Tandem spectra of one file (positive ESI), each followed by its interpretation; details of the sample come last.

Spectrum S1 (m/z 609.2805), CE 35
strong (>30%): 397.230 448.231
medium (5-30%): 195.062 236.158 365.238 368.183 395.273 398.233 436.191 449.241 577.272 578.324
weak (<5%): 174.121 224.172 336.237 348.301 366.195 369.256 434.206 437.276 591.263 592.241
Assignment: Best ion formula, uncertain: C33H41N2O9+. A better scan would help confirm this. (p = 0.75). Retention 867 s.
Peaks:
449.241 C27H33N2O4+
195.062 C5H11N2O6+

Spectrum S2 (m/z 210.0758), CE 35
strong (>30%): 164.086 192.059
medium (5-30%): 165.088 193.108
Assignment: Best ion formula, uncertain: C10H12NO4+. A better scan would help confirm this. Much of the strong signal is not assigned to this ion. Retention 868 s.

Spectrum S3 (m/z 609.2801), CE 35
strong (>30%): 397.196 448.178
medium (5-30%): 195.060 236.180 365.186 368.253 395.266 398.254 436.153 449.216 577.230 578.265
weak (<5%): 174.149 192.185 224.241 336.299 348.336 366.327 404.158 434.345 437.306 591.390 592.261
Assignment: Tentatively Reserpine, COC(=O)C1C2CC3c4[nH]c5cc(OC)ccc5c4CCN3CC2CC(OC(=O)c2cc(OC)c(OC)c(OC)c2)C1OC (C33H40N2O9, [M+H]+). A better scan would help confirm this. (p = 0.52). Retention 868 s.
Peaks:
449.216 C24H33O8+
448.178 C26H26NO6+
365.186 C22H25N2O3+
195.060 C5H11N2O6+
Chance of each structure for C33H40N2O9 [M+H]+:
Reserpine, COC(=O)C1C2CC3c4[nH]c5cc(OC)ccc5c4CCN3CC2CC(OC(=O)c2cc(OC)c(OC)c(OC)c2)C1OC 0.52
Methoserpidine, COC(=O)C1C2CC3c4[nH]c5ccc(OC)cc5c4CCN3CC2CC(OC(=O)c2cc(OC)c(OC)c(OC)c2)C1OC 0.15
COC(=O)C1C2CC3c4[nH]c5cc(CO)ccc5c4CCN3CC2CC(OC(=O)c2cc(OC)c(OC)c(OC)c2)C1OC 0.03
other 0.30

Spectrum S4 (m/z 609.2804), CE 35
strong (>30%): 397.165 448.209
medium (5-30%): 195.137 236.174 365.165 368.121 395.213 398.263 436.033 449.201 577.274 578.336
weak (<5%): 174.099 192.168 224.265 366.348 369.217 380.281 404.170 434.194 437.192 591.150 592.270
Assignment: Tentatively Reserpine, COC(=O)C1C2CC3c4[nH]c5cc(OC)ccc5c4CCN3CC2CC(OC(=O)c2cc(OC)c(OC)c(OC)c2)C1OC (C33H40N2O9, [M+H]+). A better scan would help confirm this. (p = 0.51). Retention 870 s.
Peaks:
397.165 C23H25O6+
395.213 C27H27N2O+
195.137 C12H19O2+
Chance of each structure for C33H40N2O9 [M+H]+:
Reserpine, COC(=O)C1C2CC3c4[nH]c5cc(OC)ccc5c4CCN3CC2CC(OC(=O)c2cc(OC)c(OC)c(OC)c2)C1OC 0.51
Methoserpidine, COC(=O)C1C2CC3c4[nH]c5ccc(OC)cc5c4CCN3CC2CC(OC(=O)c2cc(OC)c(OC)c(OC)c2)C1OC 0.14
other 0.35

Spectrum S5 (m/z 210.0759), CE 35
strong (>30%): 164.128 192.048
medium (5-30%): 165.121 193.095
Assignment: Best ion formula, uncertain: C10H12NO4+. A better scan would help confirm this. Much of the strong signal is not assigned to this ion. Retention 871 s.

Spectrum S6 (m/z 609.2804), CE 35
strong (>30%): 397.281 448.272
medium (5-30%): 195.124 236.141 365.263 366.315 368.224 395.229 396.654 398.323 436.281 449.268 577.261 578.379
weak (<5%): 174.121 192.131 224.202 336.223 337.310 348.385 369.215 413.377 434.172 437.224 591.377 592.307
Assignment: Best ion formula, uncertain: C33H41N2O9+. A better scan would help confirm this. Retention 872 s.

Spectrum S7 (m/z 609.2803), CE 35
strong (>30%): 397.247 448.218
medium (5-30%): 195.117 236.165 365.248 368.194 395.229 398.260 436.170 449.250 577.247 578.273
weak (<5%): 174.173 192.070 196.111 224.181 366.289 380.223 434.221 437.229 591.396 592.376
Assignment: Tentatively Reserpine, COC(=O)C1C2CC3c4[nH]c5cc(OC)ccc5c4CCN3CC2CC(OC(=O)c2cc(OC)c(OC)c(OC)c2)C1OC (C33H40N2O9, [M+H]+). A better scan would help confirm this. (p = 0.50). Retention 873 s.
Peaks:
365.248 C25H33O2+
236.165 C14H22NO2+
195.117 C15H15+
Chance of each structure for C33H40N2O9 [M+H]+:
Reserpine, COC(=O)C1C2CC3c4[nH]c5cc(OC)ccc5c4CCN3CC2CC(OC(=O)c2cc(OC)c(OC)c(OC)c2)C1OC 0.50
Methoserpidine, COC(=O)C1C2CC3c4[nH]c5ccc(OC)cc5c4CCN3CC2CC(OC(=O)c2cc(OC)c(OC)c(OC)c2)C1OC 0.14
other 0.36

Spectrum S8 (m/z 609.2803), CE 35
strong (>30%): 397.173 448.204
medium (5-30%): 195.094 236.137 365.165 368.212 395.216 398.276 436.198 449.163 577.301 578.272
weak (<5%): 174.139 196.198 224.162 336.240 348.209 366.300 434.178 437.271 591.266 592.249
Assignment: Likely Reserpine, COC(=O)C1C2CC3c4[nH]c5cc(OC)ccc5c4CCN3CC2CC(OC(=O)c2cc(OC)c(OC)c(OC)c2)C1OC or a close isomer (C33H40N2O9, [M+H]+). A better scan would help confirm this. (p = 0.77). Retention 875 s.
Peaks:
449.163 C26H25O7+
436.198 C22H30NO8+
Chance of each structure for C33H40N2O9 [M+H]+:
Reserpine, COC(=O)C1C2CC3c4[nH]c5cc(OC)ccc5c4CCN3CC2CC(OC(=O)c2cc(OC)c(OC)c(OC)c2)C1OC 0.40
Methoserpidine, COC(=O)C1C2CC3c4[nH]c5ccc(OC)cc5c4CCN3CC2CC(OC(=O)c2cc(OC)c(OC)c(OC)c2)C1OC 0.18
other 0.42

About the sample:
Study organism: Cucurbita maxima
Instrument: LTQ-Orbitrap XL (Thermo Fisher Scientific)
Sample: organism: Cucurbita maxima; isolate: KDRI2022_SE67_CM0001; treatment: boiled; tissue: fruit
Study: LC-MS analysis of boiled squash
Repository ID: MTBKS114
